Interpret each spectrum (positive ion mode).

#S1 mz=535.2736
**>50%** 462.2660
**20-50%** 337.2499 463.2690 148.0050 484.2454 502.2567
**5-20%** 520.2672 395.2520 [C24H36NaO3+ (loss of C3H8O4S)] 413.2650 500.2142
ID: Ion formula probably C27H44NaO7S+. Another ion of the same compound would help confirm this. Confidence 0.51. It comes off at 255 s.

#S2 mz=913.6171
**>50%** 448.3036 [C26H42NO5+]
**20-50%** 412.2823 [C26H38NO3+] 430.2938 [C26H40NO4+] 449.3073 355.2603
**5-20%** 337.2518 [C24H33O+] 309.2574 [C23H33+] 373.2696 [C19H37N2O5+] 413.2841 431.2935 [C30H39O2+]
ID: Ion formula probably C52H85N2O11+. A better scan would help confirm this. Confidence 0.72. It comes off at 290 s.
Structure candidates for C52H84N2O11 [M+H]+, most likely first: CC(CCC(=O)NCC(=O)OC1CCC2(C)C(C1)CC(O)C1C2CC(O)C2(C)C(C(C)CCC(=O)NCC(=O)O)CCC12)C1CCC2C3C(O)CC4CC(O)CCC4(C)C3CC(O)C12C, p=25%; CC(CCC(=O)NCC(=O)OC1CC2C(C(O)CC3CC(O)CCC32C)C2CCC(C(C)CCC(=O)C(N)C(=O)O)C12C)C1CCC2C3C(O)CC4CC(O)CCC4(C)C3CC(O)C12C, p=6%; none of these, p=69%

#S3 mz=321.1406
**>50%** 258.1126 [C15H16NO3+ (loss of CH5NO2)] 257.1270 [C15H17N2O2+ (loss of CH2O2 + H2O)]
**20-50%** 304.1167 [C16H18NO5+ (loss of NH3)] 230.1197 229.1295 164.0717 [C9H10NO2+ (loss of C7H11NO3)]
**5-20%** 259.1169 244.1048 285.1230 [C16H17N2O3+ (loss of 2 H2O)] 216.0999 [C13H14NO2+ (loss of C3H7NO3)]
ID: Ion C16H21N2O5+, likely [M+H]+ of C16H20N2O5; structure open. Confidence 0.77. It comes off at 211 s.

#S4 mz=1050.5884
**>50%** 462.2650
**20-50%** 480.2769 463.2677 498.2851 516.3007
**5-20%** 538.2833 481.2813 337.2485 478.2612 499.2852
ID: Ion formula probably C52H92NO16S2+. Another ion of the same compound would help confirm this. Confidence 0.69. It comes off at 229 s.

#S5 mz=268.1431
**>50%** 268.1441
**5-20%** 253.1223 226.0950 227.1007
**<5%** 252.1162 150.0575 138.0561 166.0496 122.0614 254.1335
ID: Ion formula probably C16H18N3O+. It comes off at 162 s.

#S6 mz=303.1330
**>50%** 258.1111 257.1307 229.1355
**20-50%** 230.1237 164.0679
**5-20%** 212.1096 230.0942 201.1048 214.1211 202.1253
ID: The ion is C16H19N2O4+. A better scan would help confirm this. It comes off at 211 s.

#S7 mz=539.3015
**>50%** 459.3438 [C27H48NaO4+ (loss of SO3)]
**20-50%** 460.3471 441.3326 [C27H46NaO3+ (loss of H2O4S)]
**5-20%** 442.3365 461.3525
**<5%** 457.3321 477.3549
ID: Ion C27H48NaO7S+, likely [M+Na]+ of C27H48O7S; structure open. A better scan would help confirm this. Confidence 0.91. It comes off at 323 s.
Structure candidates for C27H48O7S [M+Na]+, most likely first: CC(CO)CCCC(C)C1CCC2C3C(O)CC4C(O)C(OS(=O)(=O)O)CCC4(C)C3CCC12C, p=6%; CC(C)C(CCC(C)C1CC(O)C2C3CC(O)C4CC(O)CCC4(C)C3CCC12C)OS(=O)(=O)O, p=6%; none of these, p=88%

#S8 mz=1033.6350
**>50%** 463.2860 481.2961
**20-50%** 482.3005 464.2905 401.3394 [C27H45O2+]
**5-20%** 483.2992 465.2854 383.3287 [C27H43O+] 402.3443 517.3187
ID: Ion formula probably C54H97O14S2+. Likely class: Steroids and steroid derivatives. Confidence 0.83. It comes off at 325 s.

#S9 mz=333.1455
**>50%** 255.1118 [C15H15N2O2+ (loss of C2H6O3)]
**20-50%** 227.1195 [C14H15N2O+ (loss of C3H6O4)] 268.0980 [C16H14NO3+ (loss of CH7NO2)] 240.0932
**5-20%** 256.1169 241.0967 [C14H13N2O2+ (loss of C3H8O3)] 283.1070 [C16H15N2O3+ (loss of CH6O2)] 227.0817 [C13H11N2O2+ (loss of C4H10O3)] 242.1007 [C11H16NO5+ (loss of C6H5N)] 285.1261
ID: Ion C17H21N2O5+, likely [M+H]+ of C17H20N2O5; structure open. Confidence 0.87. It comes off at 220 s.

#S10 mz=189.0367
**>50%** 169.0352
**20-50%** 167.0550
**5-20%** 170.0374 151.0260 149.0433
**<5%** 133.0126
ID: Ion formula probably C5H10NaO6+. Another ion of the same compound would help confirm this. Much of the strong signal is not assigned to this ion. It comes off at 188 s.

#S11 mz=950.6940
**>50%** 431.3139 [C27H43O4+] 484.3617 [C27H50NO6+] 413.3038 [C27H41O3+] 489.3158 [C36H41O+]
**20-50%** 432.3164 414.3045 488.2991 [C28H42NO6+] 485.3651
**5-20%** 487.3037 [C29H43O6+] 412.2844 [C26H38NO3+]
ID: Tentatively CC(CCC(O)C(C)C(=O)O)C1CCC2C3C(O)CC4CC(O)CCC4(C)C3CC(O)C12C or a related isomer (C27H46O6, [2M+NH4]+). Another ion of the same compound would help confirm this. Confidence 0.63. It comes off at 315 s.

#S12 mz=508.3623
**>50%** 454.3292 [C29H44NO3+ (loss of 3 H2O)] 337.2505
**20-50%** 148.0048 213.1642 [C16H21+] 455.3345 379.2988 [C27H39O+ (loss of C2H11NO5)] 319.2390 253.1938 [C19H25+] 227.1794 [C17H23+] 227.1470
ID: Likely Val-CA, CC(C)C(NC(=O)CCC(C)C1CCC2C3C(O)CC4CC(O)CCC4(C)C3CC(O)C12C)C(=O)O or a close isomer (C29H49NO6, [M+H]+). Confidence 0.80. It comes off at 317 s.

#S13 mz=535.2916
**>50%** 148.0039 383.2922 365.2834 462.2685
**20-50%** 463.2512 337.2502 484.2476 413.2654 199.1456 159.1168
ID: The ion is C26H47O9S+. A better scan would help confirm this. It comes off at 224 s.

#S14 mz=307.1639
**>50%** 164.0702 [C9H10NO2+ (loss of C7H13NO2)] 136.0761 [C8H10NO+ (loss of C8H13NO3)]
**20-50%** 138.0918 [C8H12NO+ (loss of C8H11NO3)]
**5-20%** 137.0806 165.0695 [C13H9+ (loss of C3H14N2O4)] 139.0835 152.0719 124.0766 [C7H10NO+ (loss of C9H13NO3)] 219.0807
**<5%** 107.0768
ID: Ion formula probably C16H23N2O4+. Another ion of the same compound would help confirm this. Confidence 0.66. It comes off at 193 s.

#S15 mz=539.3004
**>50%** 459.3427 [C27H48NaO4+ (loss of SO3)]
**20-50%** 460.3459 441.3309 [C27H46NaO3+ (loss of H2O4S)]
**5-20%** 282.2765 442.3348
**<5%** 461.3480 477.3493
ID: Ion C27H48NaO7S+, likely [M+Na]+ of C27H48O7S; structure open. A better scan would help confirm this. Confidence 0.91. It comes off at 325 s.
Structure candidates for C27H48O7S [M+Na]+, most likely first: CC(CO)CCCC(C)C1CCC2C3C(O)CC4C(O)C(OS(=O)(=O)O)CCC4(C)C3CCC12C, p=6%; CC(C)C(CCC(C)C1CC(O)C2C3CC(O)C4CC(O)CCC4(C)C3CCC12C)OS(=O)(=O)O, p=6%; none of these, p=88%

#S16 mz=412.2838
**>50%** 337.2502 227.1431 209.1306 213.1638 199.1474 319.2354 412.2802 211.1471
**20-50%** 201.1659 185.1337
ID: Losses from the precursor: C2H5NO2 to 337.2502. Formula: undetermined. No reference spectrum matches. It comes off at 279 s.

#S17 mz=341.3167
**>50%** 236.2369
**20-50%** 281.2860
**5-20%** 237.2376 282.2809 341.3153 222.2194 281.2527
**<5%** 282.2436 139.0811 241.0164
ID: Formula candidates: C20H41N2O2+ (36% of fragment height). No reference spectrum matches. It comes off at 195 s.

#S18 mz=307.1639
**>50%** 164.0716 [C9H10NO2+ (loss of C7H13NO2)] 136.0764 [C8H10NO+ (loss of C8H13NO3)]
**20-50%** 138.0938
**5-20%** 190.0731 152.0539 139.0754 [C8H11O2+ (loss of C8H12N2O2)] 249.0471 153.0821 215.0925 214.0737
ID: Ion formula probably C16H23N2O4+. Confidence 0.54. It comes off at 195 s.

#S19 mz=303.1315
**>50%** 258.1125 [C15H16NO3+ (loss of CH3NO)] 257.1250 229.1343 [C14H17N2O+ (loss of C2H2O3)]
**20-50%** 164.0687 230.1181 [C14H16NO2+ (loss of C2H3NO2)] 202.1285
**5-20%** 259.1151 212.1068 [C14H14NO+ (loss of C2H5NO3)] 244.0930 256.0832
ID: Ion C16H19N2O4+, likely [M+H]+ of C16H18N2O4; structure open. A better scan would help confirm this. Confidence 0.83. It comes off at 210 s.

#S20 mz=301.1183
**>50%** 241.0976 [C14H13N2O2+ (loss of C2H4O2)] 213.1002 [C13H13N2O+ (loss of C3H4O3)]
**20-50%** 226.0746 255.1128 [C15H15N2O2+ (loss of CH2O2)] 227.1165 [C14H15N2O+ (loss of C2H2O3)] 240.0876 257.1221 268.9741
**5-20%** 242.0943 198.0791
ID: Ion C16H17N2O4+, likely [M+H]+ of C16H16N2O4; structure open. Confidence 0.72. It comes off at 221 s.

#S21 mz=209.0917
**>50%** 120.0816 [C8H10N+ (loss of C2H3NO3)]
**20-50%** 103.0575
**5-20%** 121.0878 125.0153 133.0779 106.0659 [C7H8N+ (loss of C3H5NO3)] 123.0822 122.0915
**<5%** 164.1110 134.0733
ID: Ion formula probably C10H13N2O3+. Another ion of the same compound would help confirm this. Confidence 0.66. It comes off at 151 s.

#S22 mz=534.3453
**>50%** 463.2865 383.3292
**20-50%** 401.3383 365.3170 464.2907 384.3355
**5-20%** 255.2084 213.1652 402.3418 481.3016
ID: Ion formula probably C27H52NO7S+. It comes off at 324 s.

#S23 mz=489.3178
**>50%** 471.3062 [C27H44NaO5+ (loss of H2O)] 489.3167 [precursor] 427.3161 [C26H44NaO3+ (loss of CH2O3)]
**20-50%** 472.3122
**5-20%** 428.3181 443.3147 [C26H44NaO4+ (loss of CH2O2)] 445.3261 [C26H46NaO4+ (loss of CO2)] 413.3022 487.3017
**<5%** 473.3120
ID: Ion C27H46NaO6+, likely [M+Na]+ of C27H46O6; structure open. Confidence 0.97. It comes off at 316 s.
Structure candidates for C27H46O6 [M+Na]+, most likely first: CC(CCC(O)C(C)C(=O)O)C1CCC2C3C(O)CC4CC(O)CCC4(C)C3CC(O)C12C, p=7%; CC(CCCC(C)(O)C(=O)O)C1CCC2C3C(O)CC4CC(O)CCC4(C)C3CC(O)C12C, p=5%; none of these, p=88%

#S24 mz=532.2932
**>50%** 335.2318 126.0226 [C2H8NO3S+] 383.2919
**20-50%** 317.2210 462.2626 208.0638 [C7H14NO4S+] 227.1431 [C16H19O+] 229.1584 [C16H21O+] 460.2469 225.1642 [C17H21+]
ID: Ion C26H46NO8S+, likely [M+H]+ of C26H45NO8S; structure open. Confidence 0.74. It comes off at 229 s.
Structure candidates for C26H45NO8S [M+H]+, most likely first: CC(CCC(=O)NCCS(=O)(=O)O)C1CCC2(O)C3C(O)CC4CC(O)CC(O)C4(C)C3CCC12C, p=8%; CC(CCC(=O)NCCS(=O)(=O)O)C1CCC2C3C(O)CC4C(O)C(O)CCC4(C)C3CC(O)C12C, p=8%; none of these, p=84%

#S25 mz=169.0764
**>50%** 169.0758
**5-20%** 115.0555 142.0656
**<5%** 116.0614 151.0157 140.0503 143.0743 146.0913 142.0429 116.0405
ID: The ion is C11H9N2+. A better scan would help confirm this. It comes off at 193 s.

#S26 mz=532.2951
**>50%** 335.2348 [C24H31O+ (loss of C2H15NO7S)] 460.2530 [C26H38NO4S+ (loss of H8O4)]
**20-50%** 478.2579 353.2464 [C24H33O2+ (loss of C2H13NO6S)] 411.2485 208.0640 [C7H14NO4S+] 317.2263 [C24H29+] 336.2401 148.0045 227.1428 [C16H19O+]
ID: Ion formula probably C26H46NO8S+. Confidence 0.57. It comes off at 234 s.

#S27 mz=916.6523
**>50%** 414.2984
**20-50%** 432.3086 415.3018
**5-20%** 450.3202 413.3021 433.3128 339.2668 [C24H35O+] 431.3112 [C22H43N2O6+]
**<5%** 416.3061 451.3239
ID: Ion formula probably C52H90N3O10+. Another ion of the same compound would help confirm this. Confidence 0.69. It comes off at 314 s.

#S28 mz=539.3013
**>50%** 459.3418 [C27H48NaO4+ (loss of SO3)]
**20-50%** 441.3304 [C27H46NaO3+ (loss of H2O4S)] 460.3459
**5-20%** 442.3351 457.3296 [C27H46NaO4+ (loss of H2O3S)] 423.3182 461.3515
**<5%** 458.3270 477.3540 439.3183
ID: Ion C27H48NaO7S+, likely [M+Na]+ of C27H48O7S; structure open. Confidence 0.86. It comes off at 322 s.

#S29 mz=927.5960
**>50%** 446.2880 [C26H40NO5+] 464.2983 [C26H42NO6+]
**20-50%** 428.2780 [C26H38NO4+] 335.2355 [C24H31O+] 410.2677 [C26H36NO3+] 447.2917
**5-20%** 429.2814 465.3022 353.2454 411.2723
ID: Ion formula probably C52H83N2O12+. Confidence 0.86. It comes off at 257 s.

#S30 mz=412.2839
**>50%** 201.1645 [C15H21+] 215.1786 [C16H23+ (loss of C10H15NO3)] 159.1182 147.1183
**20-50%** 339.2668 [C24H35O+ (loss of C2H3NO2)] 199.1486 [C15H19+] 321.2554 [C24H33+ (loss of C2H5NO3)] 133.1001 [C10H13+] 211.1504 227.1786 [C17H23+ (loss of C9H15NO3)]
ID: Ion formula probably C26H38NO3+. Confidence 0.55. It comes off at 300 s.
Structure candidates for C26H41NO5 [M+H-2H2O]+, most likely first: CC(CCC(=O)N=CC(=O)O)C1CCC2C3C(O)CC4CC(O)CCC4(C)C3CCC12C (in silico), p=7%; CC(CCC(=O)N=CC(=O)O)C1CCC2C3CCC4CC(O)CCC4(C)C3CC(O)C12C (in silico), p=6%; none of these, p=87%

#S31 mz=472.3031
**>50%** 472.3019 [precursor]
**5-20%** 454.2917 [C26H41NNaO4+ (loss of H2O)] 397.2713 [C24H38NaO3+ (loss of C2H5NO2)]
**<5%** 470.2624 455.3011 414.2973 339.2662 398.2801 415.2945 201.1617
ID: [M+Na]+ of C26H43NO5; best candidate, uncertain: glycodeoxycholic acid, CC(CCC(=O)NCC(=O)O)C1CCC2C3CCC4CC(O)CCC4(C)C3CC(O)C12C. Confidence 0.59. It comes off at 309 s.
Structure candidates for C26H43NO5 [M+Na]+, most likely first: glycodeoxycholic acid, CC(CCC(=O)NCC(=O)O)C1CCC2C3CCC4CC(O)CCC4(C)C3CC(O)C12C, p=59%; CC(CCC(=O)NCC(=O)O)C1CCC2C3C(O)CC4CCCCC4(C)C3CC(O)C12C (in silico), p=3%; none of these, p=38%

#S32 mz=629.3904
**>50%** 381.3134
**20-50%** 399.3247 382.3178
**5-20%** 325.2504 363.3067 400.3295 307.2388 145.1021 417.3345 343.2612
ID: Ion C33H57O11+, likely [M+H]+ of C33H56O11; structure open. Much of the strong signal is not assigned to this ion. It comes off at 283 s.

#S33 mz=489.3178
**>50%** 489.3146 [precursor] 471.3055 [C27H44NaO5+ (loss of H2O)] 427.3157 [C26H44NaO3+ (loss of CH2O3)]
**20-50%** 472.3116 428.3210
**5-20%** 413.3035 445.3285 [C26H46NaO4+ (loss of CO2)] 443.3124 [C26H44NaO4+ (loss of CH2O2)] 469.2856 487.2945
ID: Ion C27H46NaO6+, likely [M+Na]+ of C27H46O6; structure open. Confidence 0.95. It comes off at 311 s.
Structure candidates for C27H46O6 [M+Na]+, most likely first: CC(CCC(O)C(C)C(=O)O)C1CCC2C3C(O)CC4CC(O)CCC4(C)C3CC(O)C12C, p=7%; CC(CCCC(C)(O)C(=O)O)C1CCC2C3C(O)CC4CC(O)CCC4(C)C3CC(O)C12C, p=5%; none of these, p=88%

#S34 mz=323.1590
**>50%** 164.0704 [C9H10NO2+ (loss of C7H13NO3)]
**20-50%** 136.0761 [C8H10NO+ (loss of C8H13NO4)]
**5-20%** 124.0757 [C7H10NO+ (loss of C9H13NO4)] 182.0810 [C9H12NO3+ (loss of C7H11NO2)] 165.0752
**<5%** 137.0772
ID: Ion formula probably C16H23N2O5+. Confidence 0.51. It comes off at 186 s.

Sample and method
Source given for the study: animalia
Acquired on: maXis
Preparation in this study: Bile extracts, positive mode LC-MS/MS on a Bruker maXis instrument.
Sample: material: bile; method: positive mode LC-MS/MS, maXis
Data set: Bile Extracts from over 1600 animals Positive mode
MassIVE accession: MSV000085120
